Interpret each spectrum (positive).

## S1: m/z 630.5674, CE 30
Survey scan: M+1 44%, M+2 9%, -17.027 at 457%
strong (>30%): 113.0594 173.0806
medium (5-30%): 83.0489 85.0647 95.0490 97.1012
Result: Ion C37H76NO6+, likely [M+NH4]+ of C37H72O6; structure open. Eluted at 705 s.
Peak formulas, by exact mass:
m/z 83.0489 C5H7O+
m/z 85.0647 C5H9O+
m/z 95.0490 C6H7O+
m/z 97.1012 C7H13+
m/z 113.0594 C6H9O2+
m/z 173.0806 C8H13O4+
Possible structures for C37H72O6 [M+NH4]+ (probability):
0.12 CC(=O)OC1CC(O)C(OC(C)CCCCCCCCCCCCCCCCCCCCCCCCCC(C)O)OC1C (in silico)
0.88 not listed

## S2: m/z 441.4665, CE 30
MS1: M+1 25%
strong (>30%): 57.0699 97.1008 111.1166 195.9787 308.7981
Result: Ion C29H61O2+, likely [M+H]+ of C29H60O2; structure open. Eluted at 705 s.
Peak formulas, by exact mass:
m/z 57.0699 C4H9+
m/z 97.1008 C7H13+
m/z 111.1166 C8H15+
Possible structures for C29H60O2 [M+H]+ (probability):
0.18 Erythro-6,8-nonacosanediol, CCCCCCCCCCCCCCCCCCCCCC(O)CC(O)CCCCC
0.06 nonacosane-1,10-diol, CCCCCCCCCCCCCCCCCCCC(O)CCCCCCCCCO
0.05 nonacosane-3,10-diol, CCCCCCCCCCCCCCCCCCCC(O)CCCCCCC(O)CC
0.04 nonacosane-1,15-diol, CCCCCCCCCCCCCCC(O)CCCCCCCCCCCCCCO
0.03 8-heptyl-10,15,18-trimethylnonadecane-1,13-diol, CCCCCCCC(CCCCCCCO)CC(C)CCC(O)CC(C)CCC(C)C
0.64 not listed

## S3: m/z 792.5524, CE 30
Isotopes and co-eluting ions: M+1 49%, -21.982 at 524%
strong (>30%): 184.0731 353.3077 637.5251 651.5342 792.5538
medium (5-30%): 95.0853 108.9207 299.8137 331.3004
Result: Ion formula probably C43H80NNaO8P+. Class: Glycerophospholipids. This ion alone may not settle the call. Eluted at 704 s.
Peak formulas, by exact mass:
m/z 95.0853 C7H11+
m/z 353.3077 C25H39N+•
m/z 651.5342 C39H74NO4P+•
m/z 792.5538 C43H80NNaO8P+ precursor

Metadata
Organism: Caenorhabditis elegans
Instrument: Thermo Orbitrap ID-X Tribrid
Genotype: wild type
Medium: NGM plates with OP50, 51 mM NaCl
Material: whole worms (day 1 adults)
Time: day 1 adult
Method: positive mode lipidomics, C18
Sample metadata: sample source: C.Elegans tissue
Title: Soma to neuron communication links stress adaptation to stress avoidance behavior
